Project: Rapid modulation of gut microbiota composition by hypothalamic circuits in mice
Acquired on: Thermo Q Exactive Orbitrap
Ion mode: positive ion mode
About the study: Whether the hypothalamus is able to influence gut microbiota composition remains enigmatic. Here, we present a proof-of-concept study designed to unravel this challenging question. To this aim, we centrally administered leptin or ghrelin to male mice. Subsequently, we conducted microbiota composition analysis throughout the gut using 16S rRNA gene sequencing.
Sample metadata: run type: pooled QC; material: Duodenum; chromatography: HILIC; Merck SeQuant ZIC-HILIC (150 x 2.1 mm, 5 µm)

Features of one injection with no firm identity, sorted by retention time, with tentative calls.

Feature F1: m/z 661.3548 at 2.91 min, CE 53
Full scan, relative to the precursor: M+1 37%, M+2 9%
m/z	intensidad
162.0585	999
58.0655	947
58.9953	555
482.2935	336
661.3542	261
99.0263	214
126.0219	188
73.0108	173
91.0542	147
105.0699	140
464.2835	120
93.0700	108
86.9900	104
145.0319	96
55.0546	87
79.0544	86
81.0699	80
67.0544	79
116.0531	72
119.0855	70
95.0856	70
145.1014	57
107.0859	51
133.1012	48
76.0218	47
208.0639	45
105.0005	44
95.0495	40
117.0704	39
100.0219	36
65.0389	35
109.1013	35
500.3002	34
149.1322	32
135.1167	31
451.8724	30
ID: By mass alone: 145.1014 C11H13+, 119.0855 C9H11+, 107.0859 C8H11+, 105.0699 C8H9+, 95.0856 C7H11+, 93.0700 C7H9+, 91.0542 C7H7+, 81.0699 C6H9+, 79.0544 C6H7+, 67.0544 C5H7+, 58.0655 C3H8N+, 55.0546 C4H7+.

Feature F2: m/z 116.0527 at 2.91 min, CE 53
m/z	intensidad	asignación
71.0129	999
88.0395	877
99.0265	741	C5H7S+ (NH3 lost)
70.0654	730	C4H8N+ (CH2S lost)
58.9954	318	C2H3S+ (C3H7N lost)
58.0656	250	C3H8N+ (C2H2S lost)
82.0652	226	C5H8N+ (H2S lost)
68.0497	169	C4H6N+ (CH4S lost)
116.0528	111	C5H10NS+ precursor
83.0731	77
65.0388	73	C5H5+ (H5NS lost)
92.0037	70
100.0212	52	C4H6NS+ (CH4 lost)
103.0292	50
ID: C5H10NS+; most likely C5H9NS as [M+H]+. No structure assigned. The spectrum may be mixed.

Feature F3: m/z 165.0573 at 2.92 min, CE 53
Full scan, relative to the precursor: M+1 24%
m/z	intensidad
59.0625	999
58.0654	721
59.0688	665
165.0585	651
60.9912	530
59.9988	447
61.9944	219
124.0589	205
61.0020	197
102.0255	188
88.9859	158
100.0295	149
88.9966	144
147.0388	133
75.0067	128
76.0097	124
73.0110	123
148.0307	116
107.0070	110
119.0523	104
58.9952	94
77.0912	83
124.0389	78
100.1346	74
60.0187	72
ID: Losses from the precursor: NH3 to 148.0307, CH2O2 to 119.0523.

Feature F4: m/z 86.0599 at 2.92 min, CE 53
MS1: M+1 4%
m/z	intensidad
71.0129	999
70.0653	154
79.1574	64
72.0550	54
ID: Tentative composition C4H8NO+. Some main peaks are unassigned, so the spectrum may be mixed.

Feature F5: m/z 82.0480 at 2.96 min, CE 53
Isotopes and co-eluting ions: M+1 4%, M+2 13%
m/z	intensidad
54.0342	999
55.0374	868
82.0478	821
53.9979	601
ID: The ion is C4H5N2+. What was isolated is the M+1 isotope of that ion.

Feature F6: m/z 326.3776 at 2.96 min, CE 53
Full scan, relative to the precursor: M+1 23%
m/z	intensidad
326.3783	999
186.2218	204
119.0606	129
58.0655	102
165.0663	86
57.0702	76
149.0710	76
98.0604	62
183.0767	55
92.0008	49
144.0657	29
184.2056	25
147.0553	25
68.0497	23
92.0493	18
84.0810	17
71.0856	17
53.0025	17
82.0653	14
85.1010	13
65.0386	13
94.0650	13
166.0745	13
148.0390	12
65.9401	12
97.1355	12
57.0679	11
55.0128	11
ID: [M]+ of C22H48N; a weak lead is Didecyl-dimethylammonium, CCCCCCCCCC[N+](C)(C)CCCCCCCCCC or something close to it.

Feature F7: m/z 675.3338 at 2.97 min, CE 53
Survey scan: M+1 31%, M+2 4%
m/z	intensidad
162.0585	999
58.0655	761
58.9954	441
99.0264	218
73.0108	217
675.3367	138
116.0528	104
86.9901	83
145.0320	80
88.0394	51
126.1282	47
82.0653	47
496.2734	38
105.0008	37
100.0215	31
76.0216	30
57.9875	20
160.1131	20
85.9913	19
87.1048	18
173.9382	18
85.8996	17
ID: By mass alone: 88.0394 C3H6NO2+, 58.0655 C3H8N+.

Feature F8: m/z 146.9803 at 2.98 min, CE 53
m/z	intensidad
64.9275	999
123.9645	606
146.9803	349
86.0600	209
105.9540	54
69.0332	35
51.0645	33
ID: Reads as inorganic or metal-containing ion.

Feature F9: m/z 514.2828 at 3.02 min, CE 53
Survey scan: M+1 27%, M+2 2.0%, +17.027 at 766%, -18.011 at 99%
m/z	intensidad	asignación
496.2729	999	C26H42NO6S+ (H2O lost)
126.0220	445	C2H8NO3S+
91.0543	293	C7H7+
105.0699	217	C8H9+
67.0544	164	C5H7+
79.0541	140	C6H7+
81.0700	127	C6H9+
95.0854	119	C7H11+
93.0698	116	C7H9+
95.0492	108	C6H7O+
478.2635	95	C26H40NO5S+ (2 H2O lost)
119.0858	93	C9H11+
131.0858	90	C10H11+
107.0855	87	C8H11+
129.0700	75	C10H9+
117.0700	74	C9H9+
128.0622	71
55.0546	63	C4H7+
159.1171	61	C12H15+
157.1015	60	C12H13+
141.0693	59	C11H9+
147.1171	55	C11H15+
92.0054	55
142.0778	54
108.0114	54	C2H6NO2S+
133.1013	53	C10H13+
169.1013	51	C13H13+
115.0543	50	C9H7+
145.1010	48	C11H13+
155.0854	46	C12H11+
65.0388	43	C5H5+
514.2832	42	C26H44NO7S+ precursor
167.0861	40	C13H11+
143.0855	40	C11H11+
161.1328	40
175.1119	31
ID: Tentative composition C26H44NO7S+. Likely class: Steroids and steroid derivatives.

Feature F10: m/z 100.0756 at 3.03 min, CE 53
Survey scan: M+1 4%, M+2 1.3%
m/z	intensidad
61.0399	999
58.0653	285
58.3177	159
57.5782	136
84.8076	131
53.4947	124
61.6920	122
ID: Tentative composition C5H10NO+. This scan alone may not settle the call. Some main peaks are unassigned, so the spectrum may be mixed.

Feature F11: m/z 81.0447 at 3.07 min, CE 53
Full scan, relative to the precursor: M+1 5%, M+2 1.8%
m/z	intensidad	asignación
54.0343	999	C3H4N+ (HCN lost)
81.0449	540	C4H5N2+ precursor
53.9979	501
77.3911	18
77.2679	16
ID: C4H5N2+; most likely C4H4N2 as [M+H]+. No structure assigned.
Possible structures for C4H4N2 [M+H]+ (probability): 0.15 Pyrimidine, c1cncnc1; 0.07 Pyridazine, c1ccnnc1; 0.07 Pyrazine, c1cnccn1; 0.71 other

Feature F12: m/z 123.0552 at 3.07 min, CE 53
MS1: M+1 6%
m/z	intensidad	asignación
123.0554	999	C6H7N2O+ precursor
80.0496	428	C5H6N+ (HNCO lost)
96.0445	163	C5H6NO+ (HCN lost)
92.0034	56
53.0389	42	C4H5+ (C2H2N2O lost)
95.0603	32	C5H7N2+ (CO lost)
78.0340	29	C5H4N+ (CH3NO lost)
52.9978	18
95.8730	17
102.9054	17
58.9509	14
ID: Likely Nicotinamide, NC(=O)c1cccnc1 or a close isomer (C6H6N2O, [M+H]+). Likely class: Pyridines and derivatives.
Possible structures for C6H6N2O [M+H]+ (probability): 0.45 Nicotinamide, NC(=O)c1cccnc1; 0.55 other

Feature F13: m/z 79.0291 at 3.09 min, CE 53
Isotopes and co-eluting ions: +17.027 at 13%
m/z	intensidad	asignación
52.0186	999	C3H2N+ (HCN lost)
74.2695	75
79.0293	71	C4H3N2+ precursor
66.0344	66
51.3711	65
ID: C4H3N2+; most likely C4H2N2 as [M+H]+. No structure assigned.
Possible structures for C4H2N2 [M+H]+ (probability): 0.30 fumaronitrile, N#CC=CC#N; 0.03 C1=NC1=C1C=N1 (in silico); 0.67 other

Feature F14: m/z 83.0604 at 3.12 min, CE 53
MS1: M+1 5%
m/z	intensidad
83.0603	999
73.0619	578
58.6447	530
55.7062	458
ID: The ion is C4H7N2+. This scan alone may not settle the call. Some main peaks are unassigned, so the spectrum may be mixed.

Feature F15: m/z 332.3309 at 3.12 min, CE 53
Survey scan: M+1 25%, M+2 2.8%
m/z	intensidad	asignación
91.0543	999	C7H7+
332.3314	458	C23H42N+ precursor
58.0655	265	C3H8N+
65.0388	131	C5H5+
240.2687	79	C16H34N+ (C7H8 lost)
ID: Likely Benzyl-dimethyl-tetradecylammonium, CCCCCCCCCCCCCC[N+](C)(C)Cc1ccccc1 or a close isomer (C23H42N, [M]+). Likely class: Benzene and substituted derivatives.
Possible structures for C23H42N [M]+ (probability): 0.48 Benzyl-dimethyl-tetradecylammonium, CCCCCCCCCCCCCC[N+](C)(C)Cc1ccccc1; 0.52 other

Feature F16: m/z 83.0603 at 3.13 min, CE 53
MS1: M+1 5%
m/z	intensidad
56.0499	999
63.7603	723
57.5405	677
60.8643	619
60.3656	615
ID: The ion is C4H7N2+. This scan alone may not settle the call. Some main peaks are unassigned, so the spectrum may be mixed.
